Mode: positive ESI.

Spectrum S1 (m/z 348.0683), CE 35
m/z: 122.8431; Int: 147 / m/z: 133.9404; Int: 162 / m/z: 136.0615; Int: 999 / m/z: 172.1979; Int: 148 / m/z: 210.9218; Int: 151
C10H15N5O7P+; most likely C10H14N5O7P as [M+H]+. No structure assigned. Estimated probability 0.72. It comes off at 614 s.
Ranked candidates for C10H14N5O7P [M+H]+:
2'-Adenylic acid, Nc1ncnc2c1ncn2C1OC(CO)C(O)C1OP(=O)(O)O, p=0.26
not listed, p=0.74
Assigned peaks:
136.0615 = C5H6N5+

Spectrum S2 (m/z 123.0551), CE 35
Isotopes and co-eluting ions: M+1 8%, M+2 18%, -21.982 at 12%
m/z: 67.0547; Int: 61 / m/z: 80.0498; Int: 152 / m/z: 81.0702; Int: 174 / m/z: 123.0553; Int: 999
Ion formula C6H7N2O+; adduct and structure open. Class: Pyridines and derivatives. This scan alone may not settle the call. Estimated probability 0.98. It comes off at 617 s.
Assigned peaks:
123.0553 = precursor
80.0498 = C5H6N+ (HNCO lost)
67.0547 = C5H7+ (CN2O lost)

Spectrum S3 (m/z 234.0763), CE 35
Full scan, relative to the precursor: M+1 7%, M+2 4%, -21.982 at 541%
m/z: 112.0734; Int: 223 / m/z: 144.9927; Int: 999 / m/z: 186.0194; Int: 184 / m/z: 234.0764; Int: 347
Tentatively C[N+](C)(CCO)CCCS(=O)(=O)[O-] (C7H17NO4S, [M+Na]+). Class: Organic sulfonic acids and derivatives. Estimated probability 0.53. It comes off at 621 s.
Ranked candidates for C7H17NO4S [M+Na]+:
C[N+](C)(CCO)CCCS(=O)(=O)[O-], p=0.53
not listed, p=0.47
Assigned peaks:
234.0764 = precursor
144.9927 = C3H6NaO3S+ (C4H11NO lost)
112.0734 = C4H11NNaO+ (C3H6O3S lost)

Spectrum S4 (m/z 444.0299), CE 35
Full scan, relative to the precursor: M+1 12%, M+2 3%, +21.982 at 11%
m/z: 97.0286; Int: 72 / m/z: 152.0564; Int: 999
[M+H]+ of C10H15N5O11P2, probably Guanosine diphosphate, Nc1nc(=O)c2ncn(C3OC(COP(=O)(O)OP(=O)(O)O)C(O)C3O)c2[nH]1. Class: Purine nucleotides. Estimated probability 0.74. It comes off at 621 s.
Ranked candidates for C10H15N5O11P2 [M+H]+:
Guanosine diphosphate, Nc1nc(=O)c2ncn(C3OC(COP(=O)(O)OP(=O)(O)O)C(O)C3O)c2[nH]1, p=0.74
not listed, p=0.26
Assigned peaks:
152.0564 = C5H6N5O+ protonated guanine
97.0286 = C5H5O2+

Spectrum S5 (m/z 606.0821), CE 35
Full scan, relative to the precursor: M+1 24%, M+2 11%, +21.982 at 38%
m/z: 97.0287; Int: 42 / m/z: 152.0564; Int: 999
C16H26N5O16P2+; most likely C16H25N5O16P2 as [M+H]+. No structure assigned. Class: Purine nucleotides. Estimated probability 0.97. It comes off at 624 s.
Ranked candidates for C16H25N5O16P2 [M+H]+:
Guanosine diphosphate mannose, Nc1nc2c(ncn2C2OC(COP(=O)(O)OP(=O)(O)OC3OC(CO)C(O)C(O)C3O)C(O)C2O)c(=O)[nH]1, p=0.30
Nc1nc2c(ncn2C2OC(COP(=O)(OC(CO)C(O)C(O)C(O)C=O)OP(=O)(O)O)C(O)C2O)c(=O)[nH]1, p=0.03
not listed, p=0.67
Assigned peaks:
152.0564 = C5H6N5O+
97.0287 = C5H5O2+

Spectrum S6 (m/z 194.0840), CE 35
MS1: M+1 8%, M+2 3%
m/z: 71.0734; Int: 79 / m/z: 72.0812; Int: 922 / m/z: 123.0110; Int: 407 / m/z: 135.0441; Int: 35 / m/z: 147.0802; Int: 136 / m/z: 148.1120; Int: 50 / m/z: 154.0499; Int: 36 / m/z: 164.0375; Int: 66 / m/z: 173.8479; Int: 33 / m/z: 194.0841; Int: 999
Ion formula probably C7H16NO3S+. Estimated probability 0.77. It comes off at 631 s.
Assigned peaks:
194.0841 = precursor
164.0375 = C5H10NO3S+ (C2H6 lost)
123.0110 = C3H7O3S+ (C4H9N lost)
72.0812 = C4H10N+ (C3H6O3S lost)

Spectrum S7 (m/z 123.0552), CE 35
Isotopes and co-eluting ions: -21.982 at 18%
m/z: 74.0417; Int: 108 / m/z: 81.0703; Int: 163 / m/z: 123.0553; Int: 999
Ion formula C6H7N2O+; adduct and structure open. This scan alone may not settle the call. It comes off at 641 s.

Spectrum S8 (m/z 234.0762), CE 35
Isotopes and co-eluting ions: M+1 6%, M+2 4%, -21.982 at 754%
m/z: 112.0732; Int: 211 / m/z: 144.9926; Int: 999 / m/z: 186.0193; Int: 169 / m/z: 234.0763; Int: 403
Tentatively C[N+](C)(CCO)CCCS(=O)(=O)[O-] (C7H17NO4S, [M+Na]+). Class: Organic sulfonic acids and derivatives. Estimated probability 0.53. It comes off at 645 s.
Ranked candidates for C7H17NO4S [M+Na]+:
C[N+](C)(CCO)CCCS(=O)(=O)[O-], p=0.53
not listed, p=0.47
Assigned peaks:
234.0763 = precursor
144.9926 = C3H6NaO3S+ (C4H11NO lost)
112.0732 = C4H11NNaO+ (C3H6O3S lost)

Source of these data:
Source: Mus musculus
Acquired on: Thermo Q Exactive Orbitrap
Preparation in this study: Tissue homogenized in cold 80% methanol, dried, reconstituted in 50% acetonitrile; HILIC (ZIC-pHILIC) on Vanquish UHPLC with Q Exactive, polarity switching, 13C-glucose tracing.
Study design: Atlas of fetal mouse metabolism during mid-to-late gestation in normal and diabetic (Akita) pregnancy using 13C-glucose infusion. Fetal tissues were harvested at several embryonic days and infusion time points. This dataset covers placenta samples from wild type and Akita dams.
Genotype: Akita (diabetic dam)
Method: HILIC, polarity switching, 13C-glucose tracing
Material: placenta
Sample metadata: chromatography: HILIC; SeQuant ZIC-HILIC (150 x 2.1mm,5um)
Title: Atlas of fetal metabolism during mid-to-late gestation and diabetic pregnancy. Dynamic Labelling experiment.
